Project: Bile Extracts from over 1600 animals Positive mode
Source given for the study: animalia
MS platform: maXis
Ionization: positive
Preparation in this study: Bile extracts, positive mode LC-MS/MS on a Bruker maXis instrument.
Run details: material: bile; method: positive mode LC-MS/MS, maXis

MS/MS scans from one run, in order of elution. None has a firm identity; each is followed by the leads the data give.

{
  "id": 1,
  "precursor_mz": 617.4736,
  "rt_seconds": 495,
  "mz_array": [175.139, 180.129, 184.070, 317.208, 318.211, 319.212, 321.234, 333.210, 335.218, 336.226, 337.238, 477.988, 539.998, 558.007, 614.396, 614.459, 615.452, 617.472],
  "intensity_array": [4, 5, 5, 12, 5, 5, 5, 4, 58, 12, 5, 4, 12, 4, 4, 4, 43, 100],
  "label": ["", "", "", "", "", "", "C18H34NaO3+", "", "", "", "", "", "", "", "", "", "", "C36H66NaO6+ (precursor)"]
}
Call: C36H66NaO6+; most likely C36H66O6 as [M+Na]+. No structure assigned. A better scan would help confirm this. Estimated probability 0.78.

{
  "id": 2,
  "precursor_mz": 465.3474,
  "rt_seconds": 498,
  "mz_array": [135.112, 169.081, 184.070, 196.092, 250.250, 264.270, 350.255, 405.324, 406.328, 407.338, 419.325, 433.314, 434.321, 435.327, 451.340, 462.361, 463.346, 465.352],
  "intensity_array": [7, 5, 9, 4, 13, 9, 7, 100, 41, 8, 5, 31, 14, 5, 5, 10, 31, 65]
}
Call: Neutral losses: CH4O to 433.314, C2H4O2 to 405.324. Formula: undetermined. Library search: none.

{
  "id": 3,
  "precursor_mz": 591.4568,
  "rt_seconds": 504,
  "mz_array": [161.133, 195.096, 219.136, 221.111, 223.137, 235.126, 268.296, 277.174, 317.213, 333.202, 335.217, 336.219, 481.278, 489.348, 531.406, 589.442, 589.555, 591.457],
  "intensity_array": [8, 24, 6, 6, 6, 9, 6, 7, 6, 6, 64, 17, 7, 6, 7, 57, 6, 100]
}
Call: Ion formula probably C36H63O6+. A better scan would help confirm this.

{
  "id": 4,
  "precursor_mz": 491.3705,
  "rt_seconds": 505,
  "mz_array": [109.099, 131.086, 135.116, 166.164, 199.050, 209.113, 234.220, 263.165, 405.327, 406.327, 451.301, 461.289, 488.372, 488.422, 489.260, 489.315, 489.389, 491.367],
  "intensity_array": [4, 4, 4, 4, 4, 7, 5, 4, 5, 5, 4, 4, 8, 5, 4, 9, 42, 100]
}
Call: Fragments with one fitting formula: 135.116 C10H15+. Formula: undetermined. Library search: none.

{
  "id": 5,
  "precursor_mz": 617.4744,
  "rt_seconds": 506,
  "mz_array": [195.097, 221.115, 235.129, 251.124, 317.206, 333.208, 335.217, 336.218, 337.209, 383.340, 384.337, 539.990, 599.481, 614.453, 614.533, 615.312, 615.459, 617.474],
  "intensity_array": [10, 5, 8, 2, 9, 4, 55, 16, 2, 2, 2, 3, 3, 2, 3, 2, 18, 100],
  "label": ["C9H16NaO3+", "C13H17O3+", "", "", "", "", "", "", "", "", "", "", "", "", "", "", "", "C36H66NaO6+ (precursor)"]
}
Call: C36H66NaO6+; most likely C36H66O6 as [M+Na]+. No structure assigned. A better scan would help confirm this. Estimated probability 0.83.

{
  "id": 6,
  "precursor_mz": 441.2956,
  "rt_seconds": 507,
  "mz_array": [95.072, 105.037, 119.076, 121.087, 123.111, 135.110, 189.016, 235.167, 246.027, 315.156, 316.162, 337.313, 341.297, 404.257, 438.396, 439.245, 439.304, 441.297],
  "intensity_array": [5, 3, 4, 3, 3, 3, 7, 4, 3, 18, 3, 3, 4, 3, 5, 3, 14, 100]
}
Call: The ion is C26H42NaO4+. A better scan would help confirm this.

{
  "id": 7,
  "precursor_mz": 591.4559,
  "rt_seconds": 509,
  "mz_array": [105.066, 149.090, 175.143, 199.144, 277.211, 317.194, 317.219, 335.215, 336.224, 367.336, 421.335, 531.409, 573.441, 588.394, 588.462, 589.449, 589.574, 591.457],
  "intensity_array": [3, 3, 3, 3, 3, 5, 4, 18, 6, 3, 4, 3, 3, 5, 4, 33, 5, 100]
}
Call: Ion formula probably C36H63O6+. A better scan would help confirm this.

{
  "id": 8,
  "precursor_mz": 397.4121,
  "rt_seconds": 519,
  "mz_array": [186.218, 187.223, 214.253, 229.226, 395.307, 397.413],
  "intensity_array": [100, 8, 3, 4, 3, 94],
  "label": ["C12H28N+", "", "", "", "", "C25H53N2O+ (precursor)"]
}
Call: C25H53N2O+; most likely C25H52N2O as [M+H]+. No structure assigned. A better scan would help confirm this. Estimated probability 0.71.
Possible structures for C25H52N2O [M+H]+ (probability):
0.29 1,3-didodecylurea, CCCCCCCCCCCCNC(=O)NCCCCCCCCCCCC
0.71 not listed

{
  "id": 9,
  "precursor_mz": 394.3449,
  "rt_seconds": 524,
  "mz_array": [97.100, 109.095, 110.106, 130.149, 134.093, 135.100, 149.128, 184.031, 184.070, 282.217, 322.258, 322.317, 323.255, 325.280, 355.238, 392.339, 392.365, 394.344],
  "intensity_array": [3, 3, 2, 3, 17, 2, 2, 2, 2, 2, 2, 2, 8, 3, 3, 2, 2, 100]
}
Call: The ion is C28H44N+. A better scan would help confirm this.

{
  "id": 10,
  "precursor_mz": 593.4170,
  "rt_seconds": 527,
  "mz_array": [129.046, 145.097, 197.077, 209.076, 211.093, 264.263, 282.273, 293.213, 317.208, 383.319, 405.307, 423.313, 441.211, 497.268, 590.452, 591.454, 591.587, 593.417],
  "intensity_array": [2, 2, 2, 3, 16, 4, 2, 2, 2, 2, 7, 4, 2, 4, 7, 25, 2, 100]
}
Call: The ion is C36H58NaO5+. A better scan would help confirm this.

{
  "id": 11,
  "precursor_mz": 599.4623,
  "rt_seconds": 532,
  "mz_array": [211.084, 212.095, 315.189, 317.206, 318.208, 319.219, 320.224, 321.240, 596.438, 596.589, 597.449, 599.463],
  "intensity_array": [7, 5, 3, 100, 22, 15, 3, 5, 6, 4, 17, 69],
  "label": ["", "", "", "", "", "C18H32NaO3+", "", "C20H33O3+", "", "", "", "C36H64NaO5+ (precursor)"]
}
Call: Ion formula probably C36H64NaO5+. Estimated probability 0.74.

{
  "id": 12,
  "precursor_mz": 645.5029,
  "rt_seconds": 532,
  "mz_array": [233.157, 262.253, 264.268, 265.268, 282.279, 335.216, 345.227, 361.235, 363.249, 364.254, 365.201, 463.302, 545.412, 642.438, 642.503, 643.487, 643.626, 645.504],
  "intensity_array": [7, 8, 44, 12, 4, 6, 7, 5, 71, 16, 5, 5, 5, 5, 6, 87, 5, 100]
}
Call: Ion formula probably C38H70NaO6+. A better scan would help confirm this.

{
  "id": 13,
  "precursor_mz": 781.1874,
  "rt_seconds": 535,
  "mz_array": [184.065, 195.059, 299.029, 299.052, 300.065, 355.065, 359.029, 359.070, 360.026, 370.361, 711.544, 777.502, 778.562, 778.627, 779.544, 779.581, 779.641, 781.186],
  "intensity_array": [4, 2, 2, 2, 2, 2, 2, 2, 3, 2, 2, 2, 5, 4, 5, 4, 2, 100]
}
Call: Likely siloxane background ion. A better scan would help confirm this. Estimated probability 0.93.

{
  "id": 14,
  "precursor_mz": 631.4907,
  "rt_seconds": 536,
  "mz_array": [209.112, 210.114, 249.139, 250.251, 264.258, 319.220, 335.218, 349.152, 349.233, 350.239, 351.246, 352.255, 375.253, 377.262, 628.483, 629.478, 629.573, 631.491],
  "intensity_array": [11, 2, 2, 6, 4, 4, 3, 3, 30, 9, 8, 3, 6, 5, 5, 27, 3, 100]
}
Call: Ion formula probably C39H67O6+.

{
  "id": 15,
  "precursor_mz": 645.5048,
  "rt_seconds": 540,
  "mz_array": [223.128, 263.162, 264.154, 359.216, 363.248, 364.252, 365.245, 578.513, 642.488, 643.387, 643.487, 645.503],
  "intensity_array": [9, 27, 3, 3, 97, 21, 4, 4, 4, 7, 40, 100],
  "label": ["C11H20NaO3+", "", "", "", "", "", "", "", "", "", "", "C38H70NaO6+ (precursor)"]
}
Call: Ion formula probably C38H70NaO6+. Estimated probability 0.76.
